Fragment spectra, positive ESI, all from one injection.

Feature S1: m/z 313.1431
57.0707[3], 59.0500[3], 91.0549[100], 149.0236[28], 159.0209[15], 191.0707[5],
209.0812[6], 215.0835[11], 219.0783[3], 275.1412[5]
Fragment formulas: 149.0236 C8H5O3+, 91.0549 C7H7+. Likely Benzyl butyl phthalate, CCCCOC(=O)c1ccccc1C(=O)OCc1ccccc1 or a close isomer (C19H20O4, [M+H]+). Likely class: Benzene and substituted derivatives. RT 18.5 min. CE 27.5.
Structure candidates for C19H20O4 [M+H]+, most likely first: Benzyl butyl phthalate, CCCCOC(=O)c1ccccc1C(=O)OCc1ccccc1 (83%); none of these (17%)

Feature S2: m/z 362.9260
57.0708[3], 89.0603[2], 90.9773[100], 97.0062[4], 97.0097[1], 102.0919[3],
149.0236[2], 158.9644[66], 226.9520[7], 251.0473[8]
Reads as salt cluster ion (C5H5O10Na6+). RT 18.5 min. CE 27.5.

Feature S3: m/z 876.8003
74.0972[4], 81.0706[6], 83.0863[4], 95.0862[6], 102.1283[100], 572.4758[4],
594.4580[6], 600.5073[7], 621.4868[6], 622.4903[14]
Best ion formula, uncertain: C55H106NO6+. A better scan would help confirm this. The spectrum may be mixed. RT 18.5 min. CE 27.5.

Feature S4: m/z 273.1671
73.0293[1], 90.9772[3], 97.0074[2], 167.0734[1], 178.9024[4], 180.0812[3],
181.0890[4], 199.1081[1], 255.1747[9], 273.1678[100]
The ion is C12H26NaO5+. Another ion of the same compound would help confirm this. RT 18.5 min. CE 27.5.

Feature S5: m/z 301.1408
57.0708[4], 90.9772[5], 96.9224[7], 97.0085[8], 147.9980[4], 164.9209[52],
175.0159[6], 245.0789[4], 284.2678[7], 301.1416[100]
Best ion formula, uncertain: C16H22NaO4+. A better scan would help confirm this. RT 18.5 min. CE 27.5.

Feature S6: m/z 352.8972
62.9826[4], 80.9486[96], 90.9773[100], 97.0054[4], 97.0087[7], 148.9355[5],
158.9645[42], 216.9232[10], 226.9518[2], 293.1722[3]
Reads as inorganic or metal-containing ion. RT 18.5 min. CE 27.5.

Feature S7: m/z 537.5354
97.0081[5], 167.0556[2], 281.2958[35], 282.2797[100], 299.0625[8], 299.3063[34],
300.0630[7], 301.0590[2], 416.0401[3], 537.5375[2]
Main product ions: 282.2797 C18H36NO+, 281.2958 C18H37N2+. Likely N-[2-(hexadecanoylamino)ethyl]hexadecanamide, CCCCCCCCCCCCCCCC(=O)NCCNC(=O)CCCCCCCCCCCCCCC or a close isomer (C34H68N2O2, [M+H]+). Likely class: Fatty Acyls. RT 18.5 min. CE 27.5.
Structure candidates for C34H68N2O2 [M+H]+, most likely first: N-[2-(hexadecanoylamino)ethyl]hexadecanamide, CCCCCCCCCCCCCCCC(=O)NCCNC(=O)CCCCCCCCCCCCCCC (73%); 2-hexyl-N-[2-(2-hexyldecanoylamino)ethyl]decanamide, CCCCCCCCC(CCCCCC)C(=O)NCCNC(=O)C(CCCCCC)CCCCCCCC (4%); none of these (23%)

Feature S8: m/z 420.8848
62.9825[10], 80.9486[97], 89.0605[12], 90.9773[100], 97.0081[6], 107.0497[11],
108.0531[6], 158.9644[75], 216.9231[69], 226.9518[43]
Reads as inorganic or metal-containing ion. RT 18.6 min. CE 27.5.

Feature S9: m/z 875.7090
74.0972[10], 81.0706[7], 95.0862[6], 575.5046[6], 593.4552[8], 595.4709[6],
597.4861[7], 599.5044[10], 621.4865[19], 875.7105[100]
Ion C55H96NaO6+, likely [M+Na]+ of C55H96O6; structure open. Likely class: Glycerolipids. A better scan would help confirm this. RT 18.6 min. CE 27.5.

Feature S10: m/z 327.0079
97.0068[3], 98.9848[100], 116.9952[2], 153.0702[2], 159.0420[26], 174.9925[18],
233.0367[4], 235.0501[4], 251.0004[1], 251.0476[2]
Best ion formula, uncertain: C9H19Cl3O4P+. RT 18.6 min. CE 27.5.

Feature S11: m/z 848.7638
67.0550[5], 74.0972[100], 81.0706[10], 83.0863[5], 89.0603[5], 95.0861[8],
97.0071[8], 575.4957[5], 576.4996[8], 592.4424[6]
Best ion formula, uncertain: C53H100NO6+. What was isolated is the M+2 isotope of that ion. RT 18.6 min. CE 27.5.

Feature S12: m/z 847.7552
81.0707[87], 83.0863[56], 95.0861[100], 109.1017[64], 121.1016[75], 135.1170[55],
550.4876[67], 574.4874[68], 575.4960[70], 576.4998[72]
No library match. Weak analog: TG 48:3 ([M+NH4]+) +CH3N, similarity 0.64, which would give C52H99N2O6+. No confident formula. Low-mass fragments fit 121.1016 C9H13+, 95.0861 C7H11+, 81.0707 C6H9+. RT 18.6 min. CE 27.5.

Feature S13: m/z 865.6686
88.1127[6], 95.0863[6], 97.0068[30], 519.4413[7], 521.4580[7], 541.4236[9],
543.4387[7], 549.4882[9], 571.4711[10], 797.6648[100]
The ion is C53H94KO6+. Another ion of the same compound would help confirm this. RT 18.6 min. CE 27.5.

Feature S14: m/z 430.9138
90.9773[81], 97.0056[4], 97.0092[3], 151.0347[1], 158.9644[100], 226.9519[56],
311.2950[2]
Reads as salt cluster ion (C6H6O12Na7+). RT 18.6 min. CE 27.5.

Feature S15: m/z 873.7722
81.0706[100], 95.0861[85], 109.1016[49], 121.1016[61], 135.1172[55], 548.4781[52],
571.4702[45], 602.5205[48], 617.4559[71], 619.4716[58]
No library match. No confident formula. Low-mass fragments fit 121.1016 C9H13+, 95.0861 C7H11+, 81.0706 C6H9+. RT 18.6 min. CE 27.5.

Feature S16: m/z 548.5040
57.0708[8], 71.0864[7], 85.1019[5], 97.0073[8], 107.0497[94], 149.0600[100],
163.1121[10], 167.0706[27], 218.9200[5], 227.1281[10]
Assigned ions: 149.0600 C9H9O2+, 107.0497 C7H7O+. Likely Irganox 1076, CCCCCCCCCCCCCCCCCCOC(=O)CCc1cc(C(C)(C)C)c(O)c(C(C)(C)C)c1 or a close isomer (C35H62O3, [M+NH4]+). Likely class: Fatty Acyls. RT 18.7 min. CE 27.5.
Structure candidates for C35H62O3 [M+NH4]+, most likely first: Irganox 1076, CCCCCCCCCCCCCCCCCCOC(=O)CCc1cc(C(C)(C)C)c(O)c(C(C)(C)C)c1 (83%); none of these (17%)

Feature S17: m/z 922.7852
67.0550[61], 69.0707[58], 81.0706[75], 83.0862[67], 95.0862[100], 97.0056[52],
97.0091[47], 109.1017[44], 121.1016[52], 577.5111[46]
Assigned ions: 95.0862 C7H11+, 81.0706 C6H9+. Best ion formula, uncertain: C59H104NO6+. RT 18.7 min. CE 27.5.

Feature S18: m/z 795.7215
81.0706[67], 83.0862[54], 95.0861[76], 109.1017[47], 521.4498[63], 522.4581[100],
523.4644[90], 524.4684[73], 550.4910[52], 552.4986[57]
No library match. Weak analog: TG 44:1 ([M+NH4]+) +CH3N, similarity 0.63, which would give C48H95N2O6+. No confident formula. Low-mass fragments fit 95.0861 C7H11+, 83.0862 C6H11+, 81.0706 C6H9+. RT 18.7 min. CE 27.5.

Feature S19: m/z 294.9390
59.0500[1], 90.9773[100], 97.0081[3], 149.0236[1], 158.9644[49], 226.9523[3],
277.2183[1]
Reads as inorganic or metal-containing ion. RT 18.7 min. CE 27.5.

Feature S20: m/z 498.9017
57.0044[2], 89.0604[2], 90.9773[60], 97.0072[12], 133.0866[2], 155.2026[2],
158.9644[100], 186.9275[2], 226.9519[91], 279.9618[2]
Reads as salt cluster ion (C7H3O10F6Na6+). RT 18.7 min. CE 27.5.

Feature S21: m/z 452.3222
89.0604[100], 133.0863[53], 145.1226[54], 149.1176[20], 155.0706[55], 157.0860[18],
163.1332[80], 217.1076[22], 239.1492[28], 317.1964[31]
Assigned ions: 163.1332 C8H19O3+, 155.0706 C8H11O3+, 89.0604 C4H9O2+. [M+NH4]+ of C22H42O8, probably Bis[2-(2-butoxyethoxy)ethyl] hexandioate, CCCCOCCOCCOC(=O)CCCCC(=O)OCCOCCOCCCC. RT 18.7 min. CE 27.5.
Structure candidates for C22H42O8 [M+NH4]+, most likely first: Bis[2-(2-butoxyethoxy)ethyl] hexandioate, CCCCOCCOCCOC(=O)CCCCC(=O)OCCOCCOCCCC (72%); none of these (28%)

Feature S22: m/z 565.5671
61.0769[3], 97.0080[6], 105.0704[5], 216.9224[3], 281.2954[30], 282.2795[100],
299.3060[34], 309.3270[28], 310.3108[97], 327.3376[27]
Peaks explained: 310.3108 C20H40NO+, 299.3060 C18H39N2O+, 282.2795 C18H36NO+, 281.2954 C18H37N2+. Likely N-[2-(hexadecanoylamino)ethyl]octadecanamide, CCCCCCCCCCCCCCCCCC(=O)NCCNC(=O)CCCCCCCCCCCCCCC or a close isomer (C36H72N2O2, [M+H]+). Likely class: Fatty Acyls. RT 18.7 min. CE 27.5.
Structure candidates for C36H72N2O2 [M+H]+, most likely first: N-[2-(hexadecanoylamino)ethyl]octadecanamide, CCCCCCCCCCCCCCCCCC(=O)NCCNC(=O)CCCCCCCCCCCCCCC (73%); none of these (27%)

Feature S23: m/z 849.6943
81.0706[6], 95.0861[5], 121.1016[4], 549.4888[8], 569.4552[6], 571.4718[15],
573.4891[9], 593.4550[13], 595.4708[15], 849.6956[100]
Best ion formula, uncertain: C53H94NaO6+. RT 18.7 min. CE 27.5.

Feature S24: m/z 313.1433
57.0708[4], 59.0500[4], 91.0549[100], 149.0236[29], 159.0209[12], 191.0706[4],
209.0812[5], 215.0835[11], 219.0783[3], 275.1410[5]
Assigned ions: 209.0812 C11H13O4+, 149.0236 C8H5O3+, 91.0549 C7H7+. Likely Benzyl butyl phthalate, CCCCOC(=O)c1ccccc1C(=O)OCc1ccccc1 or a close isomer (C19H20O4, [M+H]+). Likely class: Benzene and substituted derivatives. RT 18.7 min. CE 27.5.
Structure candidates for C19H20O4 [M+H]+, most likely first: Benzyl butyl phthalate, CCCCOC(=O)c1ccccc1C(=O)OCc1ccccc1 (83%); none of these (17%)

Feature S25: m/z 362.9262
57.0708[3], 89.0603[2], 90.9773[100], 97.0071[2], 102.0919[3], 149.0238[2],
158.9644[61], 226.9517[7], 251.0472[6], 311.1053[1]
Reads as salt cluster ion (C5H5O10Na6+). RT 18.7 min. CE 27.5.

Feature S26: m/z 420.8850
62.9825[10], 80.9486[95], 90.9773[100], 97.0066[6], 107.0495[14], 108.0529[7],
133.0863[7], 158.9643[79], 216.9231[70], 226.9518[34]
Reads as inorganic or metal-containing ion. RT 18.7 min. CE 27.5.

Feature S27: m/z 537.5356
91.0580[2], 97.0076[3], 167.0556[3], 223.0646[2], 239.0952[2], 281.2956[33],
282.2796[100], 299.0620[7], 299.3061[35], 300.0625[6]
Assigned ions: 299.3061 C18H39N2O+, 282.2796 C18H36NO+. Likely N-[2-(hexadecanoylamino)ethyl]hexadecanamide, CCCCCCCCCCCCCCCC(=O)NCCNC(=O)CCCCCCCCCCCCCCC or a close isomer (C34H68N2O2, [M+H]+). Likely class: Fatty Acyls. RT 18.7 min. CE 27.5.
Structure candidates for C34H68N2O2 [M+H]+, most likely first: N-[2-(hexadecanoylamino)ethyl]hexadecanamide, CCCCCCCCCCCCCCCC(=O)NCCNC(=O)CCCCCCCCCCCCCCC (73%); 2-hexyl-N-[2-(2-hexyldecanoylamino)ethyl]decanamide, CCCCCCCCC(CCCCCC)C(=O)NCCNC(=O)C(CCCCCC)CCCCCCCC (4%); none of these (23%)

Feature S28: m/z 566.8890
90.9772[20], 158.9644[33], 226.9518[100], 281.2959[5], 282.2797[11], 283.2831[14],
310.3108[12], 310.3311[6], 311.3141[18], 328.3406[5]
Reads as salt cluster ion (C8O8F12Na5+). RT 18.7 min. CE 27.5.

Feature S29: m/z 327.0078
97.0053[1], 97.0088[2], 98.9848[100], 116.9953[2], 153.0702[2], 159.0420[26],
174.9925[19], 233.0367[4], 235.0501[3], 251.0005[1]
Best ion formula, uncertain: C9H19Cl3O4P+. RT 18.8 min. CE 27.5.

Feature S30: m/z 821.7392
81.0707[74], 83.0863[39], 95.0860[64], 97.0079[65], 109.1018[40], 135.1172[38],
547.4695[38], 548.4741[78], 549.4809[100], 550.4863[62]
The ion is C50H97N2O6+. Another ion of the same compound would help confirm this. RT 18.8 min. CE 27.5.

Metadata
Organism or sample type: Homo sapiens
Mass spectrometer: Thermo Q Exactive Orbitrap
This injection: material: Adipocyte spheroids; treatment: adipogenic differentiation cocktail; strain: TERT-hWA; method: hexane phase; reversed phase C18; positive mode; extract: hexane phase; time: day 12
Data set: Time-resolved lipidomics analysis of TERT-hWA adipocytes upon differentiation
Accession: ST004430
